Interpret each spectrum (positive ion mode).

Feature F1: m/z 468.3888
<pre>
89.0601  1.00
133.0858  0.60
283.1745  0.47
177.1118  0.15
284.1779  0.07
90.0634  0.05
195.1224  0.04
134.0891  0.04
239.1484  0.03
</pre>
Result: Ion C24H54NO7+, likely [M+NH4]+ of C24H50O7; structure open. Estimated probability 0.84. Retention 352 s.
Ranked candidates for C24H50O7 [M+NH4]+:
Hexaethylene glycol monododecyl ether, CCCCCCCCCCCCOCCOCCOCCOCCOCCOCCO 0.38
CCCCCCCCCCC(C)OCCOCCOCCOCCOCCOCCO (in silico) 0.05
none of these 0.57

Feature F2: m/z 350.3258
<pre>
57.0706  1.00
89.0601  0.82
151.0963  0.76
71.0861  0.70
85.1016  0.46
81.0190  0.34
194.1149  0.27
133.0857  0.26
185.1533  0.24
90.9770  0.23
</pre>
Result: Tentatively 2-[2-(2-tridecoxyethoxy)ethoxy]ethanol, CCCCCCCCCCCCCOCCOCCOCCO or a related isomer (C19H40O4, [M+NH4]+). Estimated probability 0.55. Retention 358 s.
Ranked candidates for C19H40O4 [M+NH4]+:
2-[2-(2-tridecoxyethoxy)ethoxy]ethanol, CCCCCCCCCCCCCOCCOCCOCCO 0.55
2-[2-[2-(11-methyldodecoxy)ethoxy]ethoxy]ethanol, CC(C)CCCCCCCCCCOCCOCCOCCO 0.07
none of these 0.38
Assigned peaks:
57.0706: C4H9+
71.0861: C5H11+
81.0190: CH5O4+
85.1016: C6H13+
151.0963: C6H15O4+ (C13H29N lost)
185.1533: C11H21O2+ (C8H23NO2 lost)

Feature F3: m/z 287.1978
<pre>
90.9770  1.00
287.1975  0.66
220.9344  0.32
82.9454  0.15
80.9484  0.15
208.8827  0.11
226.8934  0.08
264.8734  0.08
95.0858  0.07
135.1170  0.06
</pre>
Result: The ion is C17H28NaO2+. This ion alone may not settle the call. Much of the strong signal is not assigned to this ion. Retention 352 s.

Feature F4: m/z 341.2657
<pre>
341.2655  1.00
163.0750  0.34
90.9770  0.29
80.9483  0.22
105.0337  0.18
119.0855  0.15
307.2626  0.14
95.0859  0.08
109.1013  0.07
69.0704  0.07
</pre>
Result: The ion is C18H38NaO4+. This ion alone may not settle the call. Retention 356 s.

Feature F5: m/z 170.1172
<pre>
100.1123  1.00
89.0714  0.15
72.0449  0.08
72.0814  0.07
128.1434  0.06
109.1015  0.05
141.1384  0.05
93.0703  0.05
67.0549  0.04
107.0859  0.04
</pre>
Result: Ion C9H16NO2+, likely [M+H]+ of C9H15NO2; structure open. Estimated probability 0.70. Retention 356 s.
Assigned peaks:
72.0449: C3H6NO+ (C6H10O lost)
72.0814: C4H10N+ (C5H6O2 lost)
93.0703: C7H9+ (C2H7NO2 lost)
100.1123: C6H14N+ (C3H2O2 lost)
109.1015: C8H13+ (CH3NO2 lost)

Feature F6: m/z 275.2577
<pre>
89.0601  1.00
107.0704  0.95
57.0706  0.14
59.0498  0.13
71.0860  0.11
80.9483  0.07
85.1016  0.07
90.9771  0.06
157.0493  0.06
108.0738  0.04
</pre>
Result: Tentatively 2-(2-dodecoxyethoxy)ethanol, CCCCCCCCCCCCOCCOCCO or a related isomer (C16H34O3, [M+H]+). Estimated probability 0.68. Retention 357 s.
Ranked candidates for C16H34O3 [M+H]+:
2-(2-dodecoxyethoxy)ethanol, CCCCCCCCCCCCOCCOCCO 0.68
none of these 0.32
Assigned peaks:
57.0706: C4H9+
59.0498: C3H7O+
71.0860: C5H11+
85.1016: C6H13+ (C10H22O3 lost)
107.0704: C4H11O3+ (C12H24 lost)

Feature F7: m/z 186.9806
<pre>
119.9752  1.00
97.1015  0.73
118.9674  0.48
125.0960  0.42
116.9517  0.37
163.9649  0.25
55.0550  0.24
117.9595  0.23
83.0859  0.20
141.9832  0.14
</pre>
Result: Likely inorganic or metal-containing ion. Estimated probability 0.80. Retention 359 s.

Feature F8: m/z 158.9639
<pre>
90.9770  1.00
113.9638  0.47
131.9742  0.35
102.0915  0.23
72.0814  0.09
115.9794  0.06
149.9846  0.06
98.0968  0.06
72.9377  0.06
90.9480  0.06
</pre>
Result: Likely inorganic or metal-containing ion. Estimated probability 0.80. Retention 362 s.

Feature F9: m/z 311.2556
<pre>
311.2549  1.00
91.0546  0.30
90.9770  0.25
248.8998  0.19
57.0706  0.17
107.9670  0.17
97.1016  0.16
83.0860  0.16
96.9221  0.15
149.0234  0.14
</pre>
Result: Best ion formula, uncertain: C17H36NaO3+. This ion alone may not settle the call. Retention 360 s.

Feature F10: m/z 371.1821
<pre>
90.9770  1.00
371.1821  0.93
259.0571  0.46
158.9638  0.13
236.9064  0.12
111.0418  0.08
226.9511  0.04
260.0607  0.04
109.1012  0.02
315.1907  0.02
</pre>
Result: The ion is C20H28NaO5+. This ion alone may not settle the call. Retention 361 s.

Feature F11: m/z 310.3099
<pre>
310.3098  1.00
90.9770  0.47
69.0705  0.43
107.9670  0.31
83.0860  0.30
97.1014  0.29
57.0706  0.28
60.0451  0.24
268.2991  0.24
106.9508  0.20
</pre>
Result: Ion C20H40NO+, likely [M+H]+ of C20H39NO; structure open. Estimated probability 0.78. Retention 356 s.
Assigned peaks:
57.0706: C4H9+
60.0451: C2H6NO+
69.0705: C5H9+
83.0860: C6H11+
97.1014: C7H13+
310.3098: C20H40NO+ precursor

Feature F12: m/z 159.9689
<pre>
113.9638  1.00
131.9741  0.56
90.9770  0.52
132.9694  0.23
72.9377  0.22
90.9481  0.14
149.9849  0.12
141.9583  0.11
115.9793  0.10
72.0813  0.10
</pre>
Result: Likely inorganic or metal-containing ion. Estimated probability 0.80. Retention 360 s.

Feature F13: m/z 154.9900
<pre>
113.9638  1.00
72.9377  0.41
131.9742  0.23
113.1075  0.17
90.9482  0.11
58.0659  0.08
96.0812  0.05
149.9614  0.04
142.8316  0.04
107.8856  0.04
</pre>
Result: Likely inorganic or metal-containing ion. Estimated probability 0.80. Retention 362 s.

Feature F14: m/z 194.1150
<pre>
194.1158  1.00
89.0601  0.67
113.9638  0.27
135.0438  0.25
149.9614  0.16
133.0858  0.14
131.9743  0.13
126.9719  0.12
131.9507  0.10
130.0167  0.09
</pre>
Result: Likely inorganic or metal-containing ion. A better scan would help confirm this. Estimated probability 0.78. Retention 354 s.

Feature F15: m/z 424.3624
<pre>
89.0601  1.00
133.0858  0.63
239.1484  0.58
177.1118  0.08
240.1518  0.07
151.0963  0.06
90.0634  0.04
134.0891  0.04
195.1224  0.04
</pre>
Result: [M+NH4]+ of C22H46O6; probably Laureth-5, CCCCCCCCCCCCOCCOCCOCCOCCOCCO or a near isomer. Estimated probability 0.78. Retention 353 s.
Ranked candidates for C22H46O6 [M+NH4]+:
Laureth-5, CCCCCCCCCCCCOCCOCCOCCOCCOCCO 0.49
CCCCCCCCCCC(C)OCCOCCOCCOCCOCCO 0.17
CCCCCCCCCC(CC)OCCOCCOCCOCCOCCO 0.09
CCCCCCCC(CCCC)OCCOCCOCCOCCOCCO 0.04
none of these 0.21
Assigned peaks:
151.0963: C6H15O4+
239.1484: C10H23O6+ (C12H27N lost)

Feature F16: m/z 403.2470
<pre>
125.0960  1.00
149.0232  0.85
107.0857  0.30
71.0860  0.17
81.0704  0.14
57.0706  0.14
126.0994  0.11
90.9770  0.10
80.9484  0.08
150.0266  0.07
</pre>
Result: Ion C24H35O5+, likely [M+H]+ of C24H34O5; structure open. Class: Benzene and substituted derivatives. Estimated probability 0.84. Retention 355 s.
Assigned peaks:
57.0706: C4H9+
71.0860: C5H11+
81.0704: C6H9+
107.0857: C8H11+
125.0960: C8H13O+
149.0232: C8H5O3+

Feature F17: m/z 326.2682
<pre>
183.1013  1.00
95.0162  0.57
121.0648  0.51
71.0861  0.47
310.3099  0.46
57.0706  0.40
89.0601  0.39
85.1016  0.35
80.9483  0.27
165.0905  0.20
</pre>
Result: Ion C19H36NO3+, likely [M+NH4]+ of C19H32O3; structure open. Estimated probability 0.79. Retention 352 s.
Assigned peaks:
57.0706: C4H9+
71.0861: C5H11+
85.1016: C6H13+
121.0648: C8H9O+
165.0905: C10H13O2+ (C9H23NO lost)
183.1013: C10H15O3+ (C9H21N lost)

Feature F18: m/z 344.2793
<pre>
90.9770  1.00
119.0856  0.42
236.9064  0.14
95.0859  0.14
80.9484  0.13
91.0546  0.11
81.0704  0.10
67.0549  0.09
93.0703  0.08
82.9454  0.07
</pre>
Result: Ion C19H38NO4+, likely [M+NH4]+ of C19H34O4; structure open. Much of the strong signal is not assigned to this ion. Retention 353 s.

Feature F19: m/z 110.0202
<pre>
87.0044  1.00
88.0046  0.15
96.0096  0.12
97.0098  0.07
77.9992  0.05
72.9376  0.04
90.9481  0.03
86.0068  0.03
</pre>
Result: Probably not a sample metabolite as such: magnesium adduct ion, MgC2H4N3O+. A better scan would help confirm this. Estimated probability 0.89. Retention 356 s.

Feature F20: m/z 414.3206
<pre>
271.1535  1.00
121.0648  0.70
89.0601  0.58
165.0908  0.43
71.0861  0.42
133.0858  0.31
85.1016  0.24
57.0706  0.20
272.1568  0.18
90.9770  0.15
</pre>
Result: Tentatively nonoxynol 4, CCCCCCCCCc1ccc(OCCOCCOCCOCCO)cc1 or a related isomer (C23H40O5, [M+NH4]+). Estimated probability 0.51. Retention 351 s.
Ranked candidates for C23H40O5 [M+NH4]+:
CCCCCCC(C)(C)c1ccc(OCCOCCOCCOCCO)cc1 0.30
nonoxynol 4, CCCCCCCCCc1ccc(OCCOCCOCCOCCO)cc1 0.19
none of these 0.51
Assigned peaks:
57.0706: C4H9+
71.0861: C5H11+
85.1016: C6H13+
121.0648: C8H9O+
165.0908: C10H13O2+
271.1535: C14H23O5+ (C9H21N lost)

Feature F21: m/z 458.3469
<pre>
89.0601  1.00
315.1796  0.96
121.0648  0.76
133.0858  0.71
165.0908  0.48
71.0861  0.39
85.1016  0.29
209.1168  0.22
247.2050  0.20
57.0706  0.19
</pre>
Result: Tentatively CCCCCCCCCc1ccc(OCCOCCOCCOCCOCCO)cc1 or a related isomer (C25H44O6, [M+NH4]+). Estimated probability 0.51. Retention 350 s.
Ranked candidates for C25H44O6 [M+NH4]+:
CCCCCCC(C)(C)c1ccc(OCCOCCOCCOCCOCCO)cc1 0.28
CCCCCCCCCc1ccc(OCCOCCOCCOCCOCCO)cc1 0.14
none of these 0.58
Assigned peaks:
57.0706: C4H9+
71.0861: C5H11+
85.1016: C6H13+
121.0648: C8H9O+
165.0908: C10H13O2+
209.1168: C12H17O3+
315.1796: C16H27O6+ (C9H21N lost)

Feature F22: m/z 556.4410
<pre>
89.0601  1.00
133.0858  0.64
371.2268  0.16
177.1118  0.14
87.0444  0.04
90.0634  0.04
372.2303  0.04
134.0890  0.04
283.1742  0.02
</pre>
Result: [M+NH4]+ of C28H58O9; probably Octaethylene glycol monododecyl ether, CCCCCCCCCCCCOCCOCCOCCOCCOCCOCCOCCOCCO or a near isomer. Estimated probability 0.74. Retention 351 s.
Ranked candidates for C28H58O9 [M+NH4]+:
Octaethylene glycol monododecyl ether, CCCCCCCCCCCCOCCOCCOCCOCCOCCOCCOCCOCCO 0.74
none of these 0.26
Assigned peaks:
87.0444: C4H7O2+
89.0601: C4H9O2+
133.0858: C6H13O3+
177.1118: C8H17O4+

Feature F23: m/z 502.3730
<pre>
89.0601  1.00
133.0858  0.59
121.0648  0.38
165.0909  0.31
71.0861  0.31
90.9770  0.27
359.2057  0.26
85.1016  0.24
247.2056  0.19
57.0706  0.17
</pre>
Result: Tentatively CCCCCCCCCc1ccc(OCCOCCOCCOCCOCCOCCO)cc1 or a related isomer (C27H48O7, [M+NH4]+). Class: Benzene and substituted derivatives. Estimated probability 0.51. Retention 349 s.
Ranked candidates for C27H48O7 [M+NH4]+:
CCCCCCC(C)(C)c1ccc(OCCOCCOCCOCCOCCOCCO)cc1 0.21
CCCCCCCCCc1ccc(OCCOCCOCCOCCOCCOCCO)cc1 0.14
none of these 0.65
Assigned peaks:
57.0706: C4H9+
71.0861: C5H11+
85.1016: C6H13+
121.0648: C8H9O+
165.0909: C10H13O2+
247.2056: C17H27O+

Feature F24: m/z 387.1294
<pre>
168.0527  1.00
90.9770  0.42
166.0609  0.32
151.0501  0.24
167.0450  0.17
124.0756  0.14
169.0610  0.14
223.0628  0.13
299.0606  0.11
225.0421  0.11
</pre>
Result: Tentatively COc1ccc(N=NC(C(C)=O)C(=O)Nc2ccccc2OC)c([N+](=O)[O-])c1 or a related isomer (C18H18N4O6, [M+H]+). Estimated probability 0.52. Retention 350 s.
Ranked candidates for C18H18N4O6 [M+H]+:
COc1ccc(N=NC(C(C)=O)C(=O)Nc2ccccc2OC)c([N+](=O)[O-])c1 0.33
COc1cc([N+](=O)[O-])ccc1N=NC(C(C)=O)C(=O)Nc1ccccc1OC 0.23
none of these 0.44
Assigned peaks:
124.0756: C7H10NO+
151.0501: C7H7N2O2+
166.0609: C7H8N3O2+
167.0450: C7H7N2O3+
168.0527: C7H8N2O3+•
169.0610: C7H9N2O3+
225.0421: C13H7NO3+•

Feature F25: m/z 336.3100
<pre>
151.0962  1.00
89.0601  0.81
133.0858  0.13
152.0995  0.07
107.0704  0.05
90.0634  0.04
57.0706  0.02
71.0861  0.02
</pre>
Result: [M+NH4]+ of C18H38O4; probably Triethylene Glycol Monododecyl Ether, CCCCCCCCCCCCOCCOCCOCCO or a near isomer. Class: Organooxygen compounds. Estimated probability 0.78. Retention 355 s.
Ranked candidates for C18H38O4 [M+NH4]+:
Triethylene Glycol Monododecyl Ether, CCCCCCCCCCCCOCCOCCOCCO 0.78
2-[2-(2-dodecan-2-yloxyethoxy)ethoxy]ethanol, CCCCCCCCCCC(C)OCCOCCOCCO 0.05
2-[2-(2-dodecan-3-yloxyethoxy)ethoxy]ethanol, CCCCCCCCCC(CC)OCCOCCOCCO 0.04
none of these 0.13
Assigned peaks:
107.0704: C4H11O3+
151.0962: C6H15O4+ (C12H27N lost)

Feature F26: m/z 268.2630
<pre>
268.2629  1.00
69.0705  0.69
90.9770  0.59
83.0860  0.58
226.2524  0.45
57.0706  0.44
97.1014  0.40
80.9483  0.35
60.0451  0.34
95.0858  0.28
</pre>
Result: Ion C17H34NO+, likely [M+H]+ of C17H33NO; structure open. Estimated probability 0.70. Retention 358 s.
Assigned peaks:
57.0706: C4H9+
60.0451: C2H6NO+
69.0705: C5H9+ (C12H25NO lost)
83.0860: C6H11+ (C11H23NO lost)
95.0858: C7H11+ (C10H23NO lost)
97.1014: C7H13+ (C10H21NO lost)
226.2524: C15H32N+ (C2H2O lost)
268.2629: C17H34NO+ precursor

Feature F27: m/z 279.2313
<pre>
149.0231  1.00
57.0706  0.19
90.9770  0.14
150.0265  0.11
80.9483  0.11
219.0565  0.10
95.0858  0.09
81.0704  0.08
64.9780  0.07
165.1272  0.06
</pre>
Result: The ion is C18H31O2+. Much of the strong signal is not assigned to this ion. Retention 350 s.

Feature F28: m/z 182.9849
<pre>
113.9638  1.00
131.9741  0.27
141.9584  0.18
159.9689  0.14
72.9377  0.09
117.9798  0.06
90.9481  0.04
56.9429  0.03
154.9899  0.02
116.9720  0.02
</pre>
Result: Likely inorganic or metal-containing ion. Estimated probability 0.80. Retention 357 s.

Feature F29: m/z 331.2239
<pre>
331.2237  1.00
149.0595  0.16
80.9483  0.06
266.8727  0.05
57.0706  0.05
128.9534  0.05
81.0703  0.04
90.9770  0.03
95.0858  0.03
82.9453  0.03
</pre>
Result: Ion C19H32NaO3+, likely [M+Na]+ of C19H32O3; structure open. This ion alone may not settle the call. Estimated probability 0.75. Retention 352 s.
Assigned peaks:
57.0706: C4H9+
81.0703: C6H9+
95.0858: C7H11+
149.0595: C9H9O2+ (C10H23NaO lost)
331.2237: C19H32NaO3+ precursor

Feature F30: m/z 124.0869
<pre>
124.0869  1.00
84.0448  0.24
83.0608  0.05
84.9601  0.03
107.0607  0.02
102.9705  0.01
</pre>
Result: Best ion formula, uncertain: C6H10N3+. Retention 353 s.

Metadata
Acquired on: Q Exactive
Study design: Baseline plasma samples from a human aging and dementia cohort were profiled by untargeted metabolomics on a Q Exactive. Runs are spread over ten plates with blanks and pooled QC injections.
Sample metadata: run type: blank
Study: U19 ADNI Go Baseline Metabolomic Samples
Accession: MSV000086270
